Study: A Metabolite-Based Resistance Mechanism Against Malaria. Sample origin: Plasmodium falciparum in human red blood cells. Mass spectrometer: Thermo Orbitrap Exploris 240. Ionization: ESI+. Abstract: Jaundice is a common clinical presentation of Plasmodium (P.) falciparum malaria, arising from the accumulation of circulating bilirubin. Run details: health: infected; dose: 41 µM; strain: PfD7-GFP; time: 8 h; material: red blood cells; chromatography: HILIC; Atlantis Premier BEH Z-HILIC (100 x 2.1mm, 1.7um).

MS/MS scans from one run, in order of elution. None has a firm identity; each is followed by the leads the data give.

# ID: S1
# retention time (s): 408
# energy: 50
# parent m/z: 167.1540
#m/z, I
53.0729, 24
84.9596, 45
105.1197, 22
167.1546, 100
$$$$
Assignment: Ion formula probably C10H19N2+.

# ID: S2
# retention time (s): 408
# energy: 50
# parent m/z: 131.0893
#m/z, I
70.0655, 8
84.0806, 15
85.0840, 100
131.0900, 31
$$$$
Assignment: The ion is C6H12NO2+. What was isolated is the M+1 isotope of that ion. The spectrum may be mixed.

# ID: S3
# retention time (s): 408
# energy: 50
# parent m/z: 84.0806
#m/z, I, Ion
42.0338, 31, C2H4N+
53.9740, 14, 
56.0495, 16, C3H6N+
69.9917, 12, 
84.0807, 100, precursor
$$$$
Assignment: Ion C5H10N+, likely [M+H]+ of C5H9N; structure open.
Ranked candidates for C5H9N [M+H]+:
Pentanenitrile, CCCCC#N: 0.18
2-Methylbutyronitrile, CCC(C)C#N: 0.07
1,2,3,6-Tetrahydropyridine, C1=CCNCC1: 0.06
something else: 0.69

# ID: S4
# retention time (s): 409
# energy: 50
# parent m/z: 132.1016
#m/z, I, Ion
43.0542, 3, 
44.0494, 12, C2H6N+
45.9268, 3, 
69.0700, 8, C5H9+
86.0963, 100, C5H12N+
88.0398, 3, 
132.1021, 6, precursor
$$$$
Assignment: [M+H]+ of C6H13NO2; probably Leucine, CC(C)CC(N)C(=O)O or a near isomer. Class: Carboxylic acids and derivatives.
Ranked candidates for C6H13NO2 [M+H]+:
Leucine, CC(C)CC(N)C(=O)O: 0.82
something else: 0.18

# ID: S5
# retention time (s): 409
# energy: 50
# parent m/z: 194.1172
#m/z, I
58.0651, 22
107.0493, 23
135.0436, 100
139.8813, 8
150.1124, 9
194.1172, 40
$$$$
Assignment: Mass differences fit C3H9N to 135.0436. Low-mass fragments fit 107.0493 C7H7O+, 58.0651 C3H8N+.

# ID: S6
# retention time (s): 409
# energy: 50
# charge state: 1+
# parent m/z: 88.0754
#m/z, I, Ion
43.0178, 31, C2H3O+
53.0386, 10, C4H5+
53.9454, 11, 
70.0650, 58, C4H8N+
88.0755, 100, precursor
$$$$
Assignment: Ion C4H10NO+, likely [M+H]+ of C4H9NO; structure open.
Ranked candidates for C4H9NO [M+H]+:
2-(1-Aziridinyl)ethanol, OCCN1CC1: 0.17
3-amino-2-methylprop-2-en-1-ol, CC(=CN)CO: 0.03
3-aminobut-3-en-2-ol, C=C(N)C(C)O: 0.03
something else: 0.77

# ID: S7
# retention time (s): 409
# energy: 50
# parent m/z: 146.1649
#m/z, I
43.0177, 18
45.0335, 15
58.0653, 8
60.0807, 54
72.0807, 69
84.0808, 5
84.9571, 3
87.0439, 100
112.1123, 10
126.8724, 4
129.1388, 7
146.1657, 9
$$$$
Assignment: The ion is C7H20N3+. The spectrum may be mixed.

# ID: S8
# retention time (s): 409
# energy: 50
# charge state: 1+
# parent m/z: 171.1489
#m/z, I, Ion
46.0651, 100, C2H8N+
72.0444, 66, C3H6NO+
89.0712, 60, C3H9N2O+
94.0952, 27, 
171.1493, 46, precursor
$$$$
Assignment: Ion C9H19N2O+, likely [M+H]+ of C9H18N2O; structure open. Class: Organic carbonic acids and derivatives.
Ranked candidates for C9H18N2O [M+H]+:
1-Cyclohexyl-3-ethylurea, CCNC(=O)NC1CCCCC1: 0.11
3-Cyclohexyl-1,1-dimethylurea, CN(C)C(=O)NC1CCCCC1: 0.06
something else: 0.83

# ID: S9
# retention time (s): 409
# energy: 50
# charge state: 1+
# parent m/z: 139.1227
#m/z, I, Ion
42.0337, 4, C2H4N+
70.0650, 9, C4H8N+
92.1104, 20, 
98.0965, 10, C6H12N+
111.0919, 10, C6H11N2+
139.1228, 100, precursor
$$$$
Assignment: The ion is C8H15N2+.

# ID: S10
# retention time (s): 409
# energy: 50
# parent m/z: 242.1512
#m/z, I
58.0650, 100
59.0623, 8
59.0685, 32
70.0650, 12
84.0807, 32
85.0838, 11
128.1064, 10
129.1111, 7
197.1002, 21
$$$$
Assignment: Low-mass fragments fit 128.1064 C7H14NO+, 84.0807 C5H10N+, 70.0650 C4H8N+, 58.0650 C3H8N+. Possible markers: 84.0807 (lysine or pipecolate immonium). The spectrum may be mixed.

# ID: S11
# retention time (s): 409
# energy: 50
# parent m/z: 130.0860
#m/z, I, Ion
56.0494, 2, 
57.0698, 4, 
74.0964, 2, 
84.0806, 100, C5H10N+
130.0861, 34, precursor
$$$$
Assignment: Ion C6H12NO2+, likely [M+H]+ of C6H11NO2; structure open.
Ranked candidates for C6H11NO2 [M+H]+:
Pipecolic acid, O=C(O)C1CCCCN1: 0.34
something else: 0.66

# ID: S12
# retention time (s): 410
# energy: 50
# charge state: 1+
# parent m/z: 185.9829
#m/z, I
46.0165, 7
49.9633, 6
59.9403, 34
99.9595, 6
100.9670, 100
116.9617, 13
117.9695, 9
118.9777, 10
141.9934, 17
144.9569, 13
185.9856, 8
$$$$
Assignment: Reads as inorganic or metal-containing ion.

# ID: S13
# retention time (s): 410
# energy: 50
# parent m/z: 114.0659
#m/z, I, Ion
44.0494, 100, C2H6N+
65.0050, 7, 
72.0807, 15, 
81.0132, 7, 
86.0710, 11, C3H8N3+
114.0660, 94, precursor
$$$$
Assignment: Ion C4H8N3O+, likely [M+H]+ of C4H7N3O; structure open.
Ranked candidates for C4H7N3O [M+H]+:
Creatinine, CN1CC(=O)NC1=N: 0.34
something else: 0.66

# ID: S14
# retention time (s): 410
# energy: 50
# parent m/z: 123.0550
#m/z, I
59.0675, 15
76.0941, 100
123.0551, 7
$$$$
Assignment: Ion formula probably C6H7N2O+. Much of the strong signal is not assigned to this ion. The spectrum may be mixed.

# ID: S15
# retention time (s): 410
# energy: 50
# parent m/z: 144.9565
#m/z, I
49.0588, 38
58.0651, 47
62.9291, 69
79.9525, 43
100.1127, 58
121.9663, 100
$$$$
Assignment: Reads as inorganic or metal-containing ion. The spectrum may be mixed.

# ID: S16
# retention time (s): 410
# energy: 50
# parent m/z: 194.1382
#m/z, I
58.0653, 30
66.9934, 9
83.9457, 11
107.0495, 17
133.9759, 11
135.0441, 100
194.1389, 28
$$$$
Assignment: The ion is C8H20NO4+. This scan alone may not settle the call. Much of the strong signal is not assigned to this ion. The spectrum may be mixed.
